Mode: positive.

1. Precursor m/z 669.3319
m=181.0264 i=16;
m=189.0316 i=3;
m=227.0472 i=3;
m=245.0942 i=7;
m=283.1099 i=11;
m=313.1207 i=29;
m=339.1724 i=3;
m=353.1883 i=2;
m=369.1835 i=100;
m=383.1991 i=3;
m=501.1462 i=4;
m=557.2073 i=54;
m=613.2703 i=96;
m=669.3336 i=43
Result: Neutral losses: C4H8 to 613.2703. Candidate ion formulas, none certain: C34H55O9P2+ 0.16. tR 8.2 min.

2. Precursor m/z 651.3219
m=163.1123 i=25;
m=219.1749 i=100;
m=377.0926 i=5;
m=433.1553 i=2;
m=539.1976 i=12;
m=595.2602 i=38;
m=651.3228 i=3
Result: Neutral losses: C4H8 to 595.2602. Small ions: 163.1123 C11H15O+. Candidate ion formulas, none certain: C30H51O15+ 0.87. Top candidate: [M+H]+ of C30H50O15. tR 7.2 min.

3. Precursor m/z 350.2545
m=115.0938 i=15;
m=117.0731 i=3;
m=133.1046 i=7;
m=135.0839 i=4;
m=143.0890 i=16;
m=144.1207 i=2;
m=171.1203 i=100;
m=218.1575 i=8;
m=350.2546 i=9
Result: Candidate ion formulas, none certain: C18H40NOS2+ 0.15. tR 7.5 min.

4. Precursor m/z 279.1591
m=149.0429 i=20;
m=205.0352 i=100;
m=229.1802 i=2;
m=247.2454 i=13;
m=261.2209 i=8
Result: Ion formula probably C16H23O4+. Much of the strong signal is not assigned to this ion. tR 6.8 min.

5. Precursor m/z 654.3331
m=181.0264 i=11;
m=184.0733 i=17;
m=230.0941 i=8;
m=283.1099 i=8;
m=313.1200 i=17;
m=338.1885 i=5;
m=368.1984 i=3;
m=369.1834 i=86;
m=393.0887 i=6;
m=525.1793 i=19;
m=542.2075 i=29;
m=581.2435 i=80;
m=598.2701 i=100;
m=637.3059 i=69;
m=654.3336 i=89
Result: Neutral losses: NH3 to 637.3059, C4H8 to 598.2701. Ion formula probably C33H54NO8P2+. This scan alone may not settle the call. Estimated probability 0.68. tR 7.7 min.

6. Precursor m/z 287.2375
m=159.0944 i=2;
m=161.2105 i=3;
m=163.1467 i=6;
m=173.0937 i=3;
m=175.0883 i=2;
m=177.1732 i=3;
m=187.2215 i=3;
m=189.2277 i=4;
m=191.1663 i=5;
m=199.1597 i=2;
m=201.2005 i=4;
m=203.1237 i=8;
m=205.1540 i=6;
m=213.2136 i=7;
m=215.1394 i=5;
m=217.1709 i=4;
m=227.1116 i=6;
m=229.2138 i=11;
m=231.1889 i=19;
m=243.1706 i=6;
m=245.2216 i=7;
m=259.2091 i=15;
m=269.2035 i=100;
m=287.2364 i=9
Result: Ion formula probably C20H31O+. This scan alone may not settle the call. Much of the strong signal is not assigned to this ion. tR 7.2 min.

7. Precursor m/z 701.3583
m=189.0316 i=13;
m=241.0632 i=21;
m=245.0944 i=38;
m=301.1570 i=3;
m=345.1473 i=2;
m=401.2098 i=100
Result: Ion formula probably C35H59O10P2+. Estimated probability 0.75. tR 8.6 min.

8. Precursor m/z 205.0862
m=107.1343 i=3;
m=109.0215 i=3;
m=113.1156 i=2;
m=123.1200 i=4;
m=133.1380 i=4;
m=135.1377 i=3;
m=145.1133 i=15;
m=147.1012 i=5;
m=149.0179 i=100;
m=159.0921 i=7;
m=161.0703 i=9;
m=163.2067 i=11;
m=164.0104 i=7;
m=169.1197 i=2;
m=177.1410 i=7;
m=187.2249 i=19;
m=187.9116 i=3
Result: Ion formula probably C12H13O3+. This scan alone may not settle the call. Much of the strong signal is not assigned to this ion. tR 7.4 min.

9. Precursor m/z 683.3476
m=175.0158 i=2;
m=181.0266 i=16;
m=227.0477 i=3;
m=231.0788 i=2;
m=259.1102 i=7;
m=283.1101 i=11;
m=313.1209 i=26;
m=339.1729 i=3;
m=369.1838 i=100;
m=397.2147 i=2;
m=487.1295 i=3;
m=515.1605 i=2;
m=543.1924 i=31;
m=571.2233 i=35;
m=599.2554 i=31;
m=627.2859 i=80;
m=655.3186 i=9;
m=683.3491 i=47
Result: Neutral losses: C4H8 to 627.2859. Ion formula probably C35H57O9P2+. Another ion of the same compound would help confirm this. Estimated probability 0.73. tR 8.5 min.

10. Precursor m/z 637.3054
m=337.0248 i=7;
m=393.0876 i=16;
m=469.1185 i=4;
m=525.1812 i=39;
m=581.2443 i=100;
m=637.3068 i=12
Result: Neutral losses: C4H8 to 581.2443. Ion formula probably C33H51O8P2+. Another ion of the same compound would help confirm this. Estimated probability 0.71. tR 7.9 min.

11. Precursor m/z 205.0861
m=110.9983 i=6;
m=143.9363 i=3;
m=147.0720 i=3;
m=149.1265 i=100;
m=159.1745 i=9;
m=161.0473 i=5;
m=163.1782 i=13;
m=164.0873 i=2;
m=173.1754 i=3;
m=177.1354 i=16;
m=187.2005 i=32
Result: Ion formula probably C12H13O3+. This scan alone may not settle the call. Much of the strong signal is not assigned to this ion. tR 9.0 min.

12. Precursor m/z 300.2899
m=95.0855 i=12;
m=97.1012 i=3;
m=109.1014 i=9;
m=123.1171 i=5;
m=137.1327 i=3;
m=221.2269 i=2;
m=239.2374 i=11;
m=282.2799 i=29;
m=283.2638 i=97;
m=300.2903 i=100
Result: Neutral losses: NH3 to 283.2638, H2O to 282.2799. [M+H]+ of C18H37NO2; probably Palmitoylethanolamide, CCCCCCCCCCCCCCCC(=O)NCCO or a near isomer. Class: Organonitrogen compounds. Estimated probability 0.75. tR 8.7 min.
Structure candidates for C18H37NO2 [M+H]+, most likely first: 75% Palmitoylethanolamide, CCCCCCCCCCCCCCCC(=O)NCCO | 4% 2-aminoethyl hexadecanoate, CCCCCCCCCCCCCCCC(=O)OCCN | 21% none of these

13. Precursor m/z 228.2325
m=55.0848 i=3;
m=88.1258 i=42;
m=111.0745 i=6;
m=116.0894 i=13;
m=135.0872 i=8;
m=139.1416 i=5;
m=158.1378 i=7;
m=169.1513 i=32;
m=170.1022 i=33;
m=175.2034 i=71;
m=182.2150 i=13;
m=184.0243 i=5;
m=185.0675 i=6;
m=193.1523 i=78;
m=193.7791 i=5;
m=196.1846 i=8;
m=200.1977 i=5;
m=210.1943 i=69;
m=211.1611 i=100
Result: Ion formula probably C14H30NO+. tR 8.7 min.

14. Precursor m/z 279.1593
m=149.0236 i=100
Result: C16H23O4+; most likely C16H22O4 as [M+H]+. No structure assigned. Class: Benzene and substituted derivatives. Estimated probability 0.81. tR 7.5 min.
Structure candidates for C16H22O4 [M+H]+, most likely first: 28% Octyl hydrogen phthalate, CCCCCCCCOC(=O)c1ccccc1C(=O)O | 7% Dibutyl phthalate, CCCCOC(=O)c1ccccc1C(=O)OCCCC | 7% Diisobutyl phthalate, CC(C)COC(=O)c1ccccc1C(=O)OCC(C)C | 58% none of these

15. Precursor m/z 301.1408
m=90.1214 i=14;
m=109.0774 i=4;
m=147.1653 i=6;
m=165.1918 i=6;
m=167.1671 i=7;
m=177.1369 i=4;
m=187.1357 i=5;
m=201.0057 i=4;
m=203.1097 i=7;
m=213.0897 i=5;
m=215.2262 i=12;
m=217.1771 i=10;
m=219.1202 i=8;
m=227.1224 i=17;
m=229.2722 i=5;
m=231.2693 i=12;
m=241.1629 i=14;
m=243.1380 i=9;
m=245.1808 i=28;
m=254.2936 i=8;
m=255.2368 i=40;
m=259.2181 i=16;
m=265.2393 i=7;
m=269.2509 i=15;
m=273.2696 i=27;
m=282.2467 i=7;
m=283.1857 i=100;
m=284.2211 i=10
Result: Ion formula probably C16H22NaO4+. This scan alone may not settle the call. tR 7.6 min.

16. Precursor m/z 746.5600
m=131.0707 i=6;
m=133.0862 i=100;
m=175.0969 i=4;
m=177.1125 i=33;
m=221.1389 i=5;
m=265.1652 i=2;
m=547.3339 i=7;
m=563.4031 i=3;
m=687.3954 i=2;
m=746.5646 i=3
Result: Ion formula probably C37H80NO13+. Estimated probability 0.58. tR 7.1 min.
Structure candidates for C37H76O13 [M+NH4]+, most likely first: 44% CCCCCCCCCCCCCOCCOCCOCCOCCOCCOCCOCCOCCOCCOCCOCCOCCO | 56% none of these

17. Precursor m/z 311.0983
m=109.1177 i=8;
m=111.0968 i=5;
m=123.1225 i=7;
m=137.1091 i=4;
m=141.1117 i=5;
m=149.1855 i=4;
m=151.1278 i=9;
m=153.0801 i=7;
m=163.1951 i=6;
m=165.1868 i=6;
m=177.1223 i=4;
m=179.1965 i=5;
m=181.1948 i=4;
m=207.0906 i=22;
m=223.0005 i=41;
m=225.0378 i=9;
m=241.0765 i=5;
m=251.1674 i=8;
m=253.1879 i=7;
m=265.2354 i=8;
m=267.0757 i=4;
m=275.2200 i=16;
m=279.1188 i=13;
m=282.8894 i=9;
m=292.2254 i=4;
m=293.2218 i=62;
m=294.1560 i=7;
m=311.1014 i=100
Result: Likely siloxane background ion. This scan alone may not settle the call. Estimated probability 0.93. tR 8.3 min.

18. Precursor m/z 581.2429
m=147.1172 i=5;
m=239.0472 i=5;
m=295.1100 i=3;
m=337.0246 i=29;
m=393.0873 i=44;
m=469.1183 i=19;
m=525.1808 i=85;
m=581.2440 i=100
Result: Neutral losses: C4H8 to 525.1808. Small ions: 147.1172 C11H15+. Candidate ion formulas, none certain: C29H43O8P2+ 0.20. tR 8.0 min.

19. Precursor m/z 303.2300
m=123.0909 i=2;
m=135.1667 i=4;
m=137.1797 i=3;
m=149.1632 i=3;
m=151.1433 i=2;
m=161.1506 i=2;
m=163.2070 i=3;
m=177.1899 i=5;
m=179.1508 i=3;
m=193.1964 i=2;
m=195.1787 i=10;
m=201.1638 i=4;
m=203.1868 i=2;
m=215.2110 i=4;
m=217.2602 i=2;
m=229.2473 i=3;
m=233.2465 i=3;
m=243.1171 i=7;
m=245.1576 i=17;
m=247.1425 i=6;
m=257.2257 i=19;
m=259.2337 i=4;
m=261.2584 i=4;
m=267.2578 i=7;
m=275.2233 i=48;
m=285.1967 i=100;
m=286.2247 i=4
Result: Neutral losses: CH2O2 to 257.2257. Ion formula probably C18H32NaO2+. This scan alone may not settle the call. Much of the strong signal is not assigned to this ion. tR 7.1 min.

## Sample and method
Organism or sample type: Homo sapiens
MS platform: LTQ Velos ETD
Study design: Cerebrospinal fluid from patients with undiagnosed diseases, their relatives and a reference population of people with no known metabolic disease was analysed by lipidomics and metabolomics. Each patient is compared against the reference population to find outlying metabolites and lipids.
Method: LC-MS/MS lipidomics, positive mode
Material: cerebrospinal fluid
Clinical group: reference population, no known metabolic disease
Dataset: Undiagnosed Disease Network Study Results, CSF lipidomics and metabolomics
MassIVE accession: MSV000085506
